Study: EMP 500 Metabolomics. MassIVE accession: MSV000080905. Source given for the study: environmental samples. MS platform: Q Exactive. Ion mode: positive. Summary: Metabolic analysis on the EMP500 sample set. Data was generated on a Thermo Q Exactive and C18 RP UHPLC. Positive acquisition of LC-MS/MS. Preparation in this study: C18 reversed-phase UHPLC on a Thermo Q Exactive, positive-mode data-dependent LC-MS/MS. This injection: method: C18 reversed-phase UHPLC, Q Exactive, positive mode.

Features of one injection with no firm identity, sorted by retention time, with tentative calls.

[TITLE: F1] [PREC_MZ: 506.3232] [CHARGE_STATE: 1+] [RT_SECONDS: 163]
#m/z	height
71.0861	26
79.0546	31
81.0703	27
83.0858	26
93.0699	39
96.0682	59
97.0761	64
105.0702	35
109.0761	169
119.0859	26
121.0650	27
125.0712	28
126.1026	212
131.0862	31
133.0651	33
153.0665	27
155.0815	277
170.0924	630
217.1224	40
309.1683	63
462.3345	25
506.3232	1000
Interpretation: Fragments with one fitting formula: 109.0761 C6H9N2+, 105.0702 C8H9+, 97.0761 C5H9N2+, 93.0699 C7H9+.

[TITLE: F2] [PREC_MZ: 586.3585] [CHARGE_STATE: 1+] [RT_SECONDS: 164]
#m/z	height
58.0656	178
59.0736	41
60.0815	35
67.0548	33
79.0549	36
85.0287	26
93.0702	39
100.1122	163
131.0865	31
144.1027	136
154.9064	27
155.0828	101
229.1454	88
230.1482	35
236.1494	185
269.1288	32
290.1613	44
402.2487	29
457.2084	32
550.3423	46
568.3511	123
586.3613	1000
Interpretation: Fragments with one fitting formula: 144.1027 C7H14NO2+, 131.0865 C10H11+, 100.1122 C6H14N+, 93.0702 C7H9+, 85.0287 C4H5O2+, 79.0549 C6H7+, 67.0548 C5H7+, 60.0815 C3H10N+, 58.0656 C3H8N+.

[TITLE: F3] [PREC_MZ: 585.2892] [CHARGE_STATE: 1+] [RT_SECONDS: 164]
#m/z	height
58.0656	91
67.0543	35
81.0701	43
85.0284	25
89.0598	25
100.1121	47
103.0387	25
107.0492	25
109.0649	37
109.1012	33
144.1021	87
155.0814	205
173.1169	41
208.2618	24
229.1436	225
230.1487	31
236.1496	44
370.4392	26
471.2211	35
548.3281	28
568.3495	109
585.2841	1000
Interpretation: Fragments with one fitting formula: 144.1021 C7H14NO2+, 109.1012 C8H13+, 109.0649 C7H9O+, 103.0387 C4H7O3+, 100.1121 C6H14N+, 89.0598 C4H9O2+, 85.0284 C4H5O2+, 81.0701 C6H9+, 67.0543 C5H7+, 58.0656 C3H8N+.

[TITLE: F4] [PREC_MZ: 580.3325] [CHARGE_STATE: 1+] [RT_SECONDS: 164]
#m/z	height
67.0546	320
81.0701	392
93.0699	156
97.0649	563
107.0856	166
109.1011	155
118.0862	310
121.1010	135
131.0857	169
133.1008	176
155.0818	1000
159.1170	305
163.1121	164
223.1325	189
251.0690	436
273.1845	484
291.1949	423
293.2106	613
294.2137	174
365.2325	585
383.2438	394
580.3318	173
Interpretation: Best ion formula, uncertain: C27H50NO12+. This scan alone may not settle the call.
Fragment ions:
  67.0546 = C5H7+
  81.0701 = C6H9+
  93.0699 = C7H9+
  97.0649 = C6H9O+
  107.0856 = C8H11+
  109.1011 = C8H13+
  121.1010 = C9H13+
  131.0857 = C10H11+
  133.1008 = C10H13+
  159.1170 = C12H15+
  163.1121 = C11H15O+
  223.1325 = C13H19O3+
  251.0690 = C16H11O3+
  273.1845 = C18H25O2+
  291.1949 = C18H27O3+
  293.2106 = C18H29O3+
  383.2438 = C21H35O6+
  580.3318 = C27H50NO12+ (precursor)

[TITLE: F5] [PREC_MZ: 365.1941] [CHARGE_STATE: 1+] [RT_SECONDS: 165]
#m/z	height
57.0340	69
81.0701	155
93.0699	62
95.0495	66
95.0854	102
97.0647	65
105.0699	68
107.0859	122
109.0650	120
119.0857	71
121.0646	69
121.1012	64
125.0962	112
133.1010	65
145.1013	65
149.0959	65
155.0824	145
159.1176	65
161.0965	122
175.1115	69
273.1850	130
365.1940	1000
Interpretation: Best ion formula, uncertain: C20H29O6+.
Fragment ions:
  57.0340 = C3H5O+
  81.0701 = C6H9+
  93.0699 = C7H9+
  95.0495 = C6H7O+
  95.0854 = C7H11+
  97.0647 = C6H9O+
  105.0699 = C8H9+
  107.0859 = C8H11+
  109.0650 = C7H9O+
  119.0857 = C9H11+
  121.0646 = C8H9O+
  121.1012 = C9H13+
  125.0962 = C8H13O+
  133.1010 = C10H13+
  145.1013 = C11H13+
  149.0959 = C10H13O+
  159.1176 = C12H15+
  161.0965 = C11H13O+
  175.1115 = C12H15O+
  273.1850 = C18H25O2+ (C2H4O4 lost)
  365.1940 = C20H29O6+ (precursor)

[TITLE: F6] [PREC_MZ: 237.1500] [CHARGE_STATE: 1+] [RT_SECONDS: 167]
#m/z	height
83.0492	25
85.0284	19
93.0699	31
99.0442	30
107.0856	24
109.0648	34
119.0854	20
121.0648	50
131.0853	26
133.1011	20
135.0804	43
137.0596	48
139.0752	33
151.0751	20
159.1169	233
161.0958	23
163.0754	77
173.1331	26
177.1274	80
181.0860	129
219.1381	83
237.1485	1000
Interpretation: Likely formula C14H20O3 ([M+H]+, ion C14H21O3+).
Fragment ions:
  83.0492 = C5H7O+
  85.0284 = C4H5O2+
  93.0699 = C7H9+
  99.0442 = C5H7O2+
  107.0856 = C8H11+
  109.0648 = C7H9O+
  119.0854 = C9H11+
  121.0648 = C8H9O+
  131.0853 = C10H11+
  133.1011 = C10H13+
  135.0804 = C9H11O+
  137.0596 = C8H9O2+
  139.0752 = C8H11O2+ (C6H10O lost)
  151.0751 = C9H11O2+ (C5H10O lost)
  159.1169 = C12H15+ (C2H6O3 lost)
  161.0958 = C11H13O+ (C3H8O2 lost)
  163.0754 = C10H11O2+ (C4H10O lost)
  173.1331 = C13H17+ (CH2O2 + H2O lost)
  177.1274 = C12H17O+ (C2H4O2 lost)
  181.0860 = C10H13O3+ (C4H8 lost)
  219.1381 = C14H19O2+ (H2O lost)
  237.1485 = C14H21O3+ (precursor)

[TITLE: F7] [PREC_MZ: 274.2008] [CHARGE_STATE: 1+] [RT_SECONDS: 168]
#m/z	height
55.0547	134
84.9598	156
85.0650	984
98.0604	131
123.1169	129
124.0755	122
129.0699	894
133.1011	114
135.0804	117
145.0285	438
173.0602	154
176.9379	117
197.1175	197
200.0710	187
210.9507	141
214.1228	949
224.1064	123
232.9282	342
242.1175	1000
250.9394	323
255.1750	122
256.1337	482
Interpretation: Best ion formula, uncertain: C14H28NO4+. This scan alone may not settle the call.

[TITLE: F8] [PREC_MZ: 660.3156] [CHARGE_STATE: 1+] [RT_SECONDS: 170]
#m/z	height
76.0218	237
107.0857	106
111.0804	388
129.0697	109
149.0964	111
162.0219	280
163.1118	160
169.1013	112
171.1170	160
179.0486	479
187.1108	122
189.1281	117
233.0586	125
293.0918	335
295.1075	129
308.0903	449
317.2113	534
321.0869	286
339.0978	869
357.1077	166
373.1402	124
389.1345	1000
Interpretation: Likely formula C30H49N3O11S ([M+H]+, ion C30H50N3O11S+). Class: Carboxylic acids and derivatives. This scan alone may not settle the call.
Fragment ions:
  76.0218 = C2H6NS+
  107.0857 = C8H11+
  111.0804 = C7H11O+
  129.0697 = C10H9+
  149.0964 = C10H13O+
  162.0219 = C5H8NO3S+
  163.1118 = C11H15O+
  169.1013 = C13H13+
  171.1170 = C13H15+
  189.1281 = C13H17O+
  293.0918 = C17H13N2O3+
  295.1075 = C17H15N2O3+
  317.2113 = C20H29O3+
  339.0978 = C18H15N2O5+

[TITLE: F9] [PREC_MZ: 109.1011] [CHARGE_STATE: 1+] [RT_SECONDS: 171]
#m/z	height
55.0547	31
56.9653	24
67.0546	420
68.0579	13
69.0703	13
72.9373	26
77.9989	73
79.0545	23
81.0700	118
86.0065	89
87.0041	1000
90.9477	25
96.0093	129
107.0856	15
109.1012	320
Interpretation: The ion is C8H13+. Much of the strong signal is not assigned to this ion.

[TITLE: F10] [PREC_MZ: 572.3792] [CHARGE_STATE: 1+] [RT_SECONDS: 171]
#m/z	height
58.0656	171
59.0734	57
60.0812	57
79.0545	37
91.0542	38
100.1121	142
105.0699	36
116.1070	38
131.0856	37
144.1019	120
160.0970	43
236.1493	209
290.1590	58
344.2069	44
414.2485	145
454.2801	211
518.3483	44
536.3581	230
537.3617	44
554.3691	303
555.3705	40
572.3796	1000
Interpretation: Best ion formula, uncertain: C30H54NO9+.
Fragment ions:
  58.0656 = C3H8N+
  60.0812 = C3H10N+
  79.0545 = C6H7+
  91.0542 = C7H7+
  100.1121 = C6H14N+
  105.0699 = C8H9+
  116.1070 = C6H14NO+
  131.0856 = C10H11+
  144.1019 = C7H14NO2+
  160.0970 = C7H14NO3+
  236.1493 = C10H22NO5+
  290.1590 = C13H24NO6+
  344.2069 = C17H30NO6+
  414.2485 = C21H36NO7+
  454.2801 = C24H40NO7+
  518.3483 = C30H48NO6+ (3 H2O lost)
  536.3581 = C30H50NO7+ (2 H2O lost)
  554.3691 = C30H52NO8+ (H2O lost)
  572.3796 = C30H54NO9+ (precursor)

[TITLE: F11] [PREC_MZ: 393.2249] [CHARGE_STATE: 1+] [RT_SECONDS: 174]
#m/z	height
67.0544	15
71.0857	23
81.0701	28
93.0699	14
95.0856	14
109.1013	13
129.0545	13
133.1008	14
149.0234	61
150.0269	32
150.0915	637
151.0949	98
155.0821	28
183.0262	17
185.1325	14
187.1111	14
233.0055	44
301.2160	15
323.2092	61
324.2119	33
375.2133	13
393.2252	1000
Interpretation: Best ion formula, uncertain: C20H34NaO6+. This scan alone may not settle the call.

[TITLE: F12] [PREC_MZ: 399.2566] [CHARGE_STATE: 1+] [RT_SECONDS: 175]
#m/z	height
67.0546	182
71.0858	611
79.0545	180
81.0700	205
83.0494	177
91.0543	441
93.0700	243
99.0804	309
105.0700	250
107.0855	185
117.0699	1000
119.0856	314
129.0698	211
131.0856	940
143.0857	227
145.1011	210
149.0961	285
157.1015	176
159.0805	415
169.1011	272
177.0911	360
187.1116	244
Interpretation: Fragments with one fitting formula: 169.1011 C13H13+, 157.1015 C12H13+, 145.1011 C11H13+, 143.0857 C11H11+, 131.0856 C10H11+, 129.0698 C10H9+, 119.0856 C9H11+, 117.0699 C9H9+, 107.0855 C8H11+, 105.0700 C8H9+, 93.0700 C7H9+, 91.0543 C7H7+, 83.0494 C5H7O+, 81.0700 C6H9+, 79.0545 C6H7+, 71.0858 C5H11+, 67.0546 C5H7+. Often a marker: 91.0543 (benzyl or tropylium); isomers are possible. Formula candidates: C22H39O4S+ (100% of fragment height); C18H39O9+ (100% of fragment height).

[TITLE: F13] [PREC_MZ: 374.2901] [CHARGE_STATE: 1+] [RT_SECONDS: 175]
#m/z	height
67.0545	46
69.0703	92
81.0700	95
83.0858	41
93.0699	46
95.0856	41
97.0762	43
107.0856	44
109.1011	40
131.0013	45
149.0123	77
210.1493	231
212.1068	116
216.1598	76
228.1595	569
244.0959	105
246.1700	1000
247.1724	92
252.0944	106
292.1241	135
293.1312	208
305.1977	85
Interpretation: Best ion formula, uncertain: C20H40NO5+. Class: Piperidines.
Fragment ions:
  67.0545 = C5H7+
  69.0703 = C5H9+
  81.0700 = C6H9+
  83.0858 = C6H11+
  93.0699 = C7H9+
  95.0856 = C7H11+
  107.0856 = C8H11+
  216.1598 = C11H22NO3+
  228.1595 = C12H22NO3+
  246.1700 = C12H24NO4+
Candidates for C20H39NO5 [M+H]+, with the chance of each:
  CC1CCCC(OCCCCCCN2CC(O)C(O)C(O)C2CO)C1C 4%
  CC1CCC(OCCCCCCN2CC(O)C(O)C(O)C2CO)CC1C 4%
  CCC1CCCCC1OCCCCCCN1CC(O)C(O)C(O)C1CO 4%
  not listed 88%

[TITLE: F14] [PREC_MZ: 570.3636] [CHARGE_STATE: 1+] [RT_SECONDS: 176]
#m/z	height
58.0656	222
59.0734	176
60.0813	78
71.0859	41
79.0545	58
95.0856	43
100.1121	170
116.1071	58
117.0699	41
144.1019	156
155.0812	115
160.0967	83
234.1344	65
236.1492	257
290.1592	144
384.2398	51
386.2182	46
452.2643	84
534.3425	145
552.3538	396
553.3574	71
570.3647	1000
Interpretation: Likely formula C30H51NO9 ([M+H]+, ion C30H52NO9+).
Fragment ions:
  58.0656 = C3H8N+
  60.0813 = C3H10N+
  71.0859 = C5H11+
  79.0545 = C6H7+
  95.0856 = C7H11+
  100.1121 = C6H14N+
  116.1071 = C6H14NO+
  117.0699 = C9H9+
  144.1019 = C7H14NO2+
  160.0967 = C7H14NO3+
  234.1344 = C10H20NO5+
  236.1492 = C10H22NO5+
  290.1592 = C13H24NO6+
  384.2398 = C20H34NO6+
  386.2182 = C19H32NO7+
  452.2643 = C24H38NO7+
  534.3425 = C30H48NO7+ (2 H2O lost)
  552.3538 = C30H50NO8+ (H2O lost)
  570.3647 = C30H52NO9+ (precursor)

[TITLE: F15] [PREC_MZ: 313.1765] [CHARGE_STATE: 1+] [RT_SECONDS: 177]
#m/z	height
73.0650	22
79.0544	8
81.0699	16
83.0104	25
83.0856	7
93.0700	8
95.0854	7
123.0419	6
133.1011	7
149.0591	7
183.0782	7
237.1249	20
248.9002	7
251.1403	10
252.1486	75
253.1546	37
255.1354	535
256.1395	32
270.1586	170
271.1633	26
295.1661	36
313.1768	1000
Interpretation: Best ion formula, uncertain: C18H26NaO3+.
Fragment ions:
  73.0650 = C4H9O+
  83.0104 = C2H4NaO2+
  252.1486 = C16H21NaO+•
  255.1354 = C15H20NaO2+ (C3H6O lost)
  270.1586 = C16H23NaO2+•
  295.1661 = C18H24NaO2+ (H2O lost)
  313.1768 = C18H26NaO3+ (precursor)

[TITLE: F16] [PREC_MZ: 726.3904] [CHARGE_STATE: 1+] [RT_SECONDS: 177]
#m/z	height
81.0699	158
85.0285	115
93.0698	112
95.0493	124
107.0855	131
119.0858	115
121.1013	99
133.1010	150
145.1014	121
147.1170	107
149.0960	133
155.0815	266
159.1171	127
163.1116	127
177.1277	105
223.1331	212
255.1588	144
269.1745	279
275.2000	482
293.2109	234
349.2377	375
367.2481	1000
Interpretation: Likely formula C33H56O16 ([M+NH4]+, ion C33H60NO16+).
Fragment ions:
  81.0699 = C6H9+
  85.0285 = C4H5O2+
  93.0698 = C7H9+
  95.0493 = C6H7O+
  107.0855 = C8H11+
  119.0858 = C9H11+
  121.1013 = C9H13+
  133.1010 = C10H13+
  145.1014 = C11H13+
  147.1170 = C11H15+
  149.0960 = C10H13O+
  159.1171 = C12H15+
  163.1116 = C11H15O+
  177.1277 = C12H17O+
  223.1331 = C13H19O3+
  255.1588 = C14H23O4+
  269.1745 = C15H25O4+
  275.2000 = C18H27O2+
  293.2109 = C18H29O3+
  349.2377 = C21H33O4+
  367.2481 = C21H35O5+

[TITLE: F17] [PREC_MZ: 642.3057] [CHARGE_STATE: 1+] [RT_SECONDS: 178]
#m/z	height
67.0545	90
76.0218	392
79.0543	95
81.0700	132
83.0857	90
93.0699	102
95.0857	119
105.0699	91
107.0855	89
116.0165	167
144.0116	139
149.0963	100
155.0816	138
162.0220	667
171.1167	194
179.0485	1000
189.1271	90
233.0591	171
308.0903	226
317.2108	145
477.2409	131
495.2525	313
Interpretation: Likely formula C30H47N3O10S ([M+H]+, ion C30H48N3O10S+). Class: Carboxylic acids and derivatives.
Fragment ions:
  67.0545 = C5H7+
  76.0218 = C2H6NS+
  79.0543 = C6H7+
  81.0700 = C6H9+
  83.0857 = C6H11+
  93.0699 = C7H9+
  95.0857 = C7H11+
  105.0699 = C8H9+
  107.0855 = C8H11+
  116.0165 = C4H6NOS+
  144.0116 = C5H6NO2S+
  149.0963 = C10H13O+
  155.0816 = C7H11N2O2+
  162.0220 = C5H8NO3S+
  171.1167 = C13H15+
  189.1271 = C13H17O+
  317.2108 = C20H29O3+
  495.2525 = C25H39N2O6S+

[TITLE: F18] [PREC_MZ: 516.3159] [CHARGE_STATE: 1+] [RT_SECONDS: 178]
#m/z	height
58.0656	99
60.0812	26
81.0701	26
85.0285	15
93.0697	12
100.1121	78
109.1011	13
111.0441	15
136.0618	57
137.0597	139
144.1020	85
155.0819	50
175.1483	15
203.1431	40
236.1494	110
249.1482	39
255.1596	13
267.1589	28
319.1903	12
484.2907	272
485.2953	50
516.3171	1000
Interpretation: Precursor loses CH4O to 484.2907. Fragments with one fitting formula: 100.1121 C6H14N+, 85.0285 C4H5O2+, 81.0701 C6H9+, 60.0812 C3H10N+, 58.0656 C3H8N+.

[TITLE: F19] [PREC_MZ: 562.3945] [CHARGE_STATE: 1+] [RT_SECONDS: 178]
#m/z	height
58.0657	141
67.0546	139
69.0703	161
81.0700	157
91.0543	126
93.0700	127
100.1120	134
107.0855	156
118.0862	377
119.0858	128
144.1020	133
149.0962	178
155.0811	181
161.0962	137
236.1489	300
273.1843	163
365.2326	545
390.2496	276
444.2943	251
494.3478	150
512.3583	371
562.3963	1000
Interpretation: Fragments with one fitting formula: 119.0858 C9H11+, 118.0862 C5H12NO2+, 107.0855 C8H11+, 100.1120 C6H14N+, 93.0700 C7H9+, 91.0543 C7H7+, 81.0700 C6H9+, 69.0703 C5H9+, 67.0546 C5H7+, 58.0657 C3H8N+. Often a marker: 91.0543 (benzyl or tropylium); isomers are possible.

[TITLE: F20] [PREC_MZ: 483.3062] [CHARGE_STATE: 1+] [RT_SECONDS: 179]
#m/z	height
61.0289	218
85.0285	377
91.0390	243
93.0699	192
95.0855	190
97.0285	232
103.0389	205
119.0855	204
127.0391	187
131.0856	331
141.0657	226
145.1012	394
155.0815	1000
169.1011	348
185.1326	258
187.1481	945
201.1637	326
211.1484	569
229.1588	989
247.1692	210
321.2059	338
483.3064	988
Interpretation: Fragments with one fitting formula: 169.1011 C13H13+, 145.1012 C11H13+, 141.0657 C6H9N2O2+, 131.0856 C10H11+, 127.0391 C6H7O3+, 119.0855 C9H11+, 103.0389 C4H7O3+, 95.0855 C7H11+, 93.0699 C7H9+, 91.0390 C3H7O3+, 85.0285 C4H5O2+, 61.0289 C2H5O2+. Formula candidates: C25H43N2O7+ (100% of fragment height).

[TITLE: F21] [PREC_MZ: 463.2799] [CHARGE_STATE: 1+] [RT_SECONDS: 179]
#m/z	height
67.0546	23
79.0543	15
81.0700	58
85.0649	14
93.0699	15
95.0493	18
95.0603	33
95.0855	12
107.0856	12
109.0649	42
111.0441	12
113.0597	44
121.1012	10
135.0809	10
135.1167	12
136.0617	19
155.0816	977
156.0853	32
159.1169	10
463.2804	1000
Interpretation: Best ion formula, uncertain: C25H39N2O6+. This scan alone may not settle the call.
Fragment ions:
  81.0700 = C6H9+
  109.0649 = C7H9O+
  113.0597 = C6H9O2+
  155.0816 = C7H11N2O2+
  463.2804 = C25H39N2O6+ (precursor)

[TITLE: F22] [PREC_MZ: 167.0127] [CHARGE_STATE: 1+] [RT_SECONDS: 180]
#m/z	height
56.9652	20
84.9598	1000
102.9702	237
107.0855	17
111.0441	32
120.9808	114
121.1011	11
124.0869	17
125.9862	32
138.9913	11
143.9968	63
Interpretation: Likely calcium adduct ion: CaC5H7N2O2+.
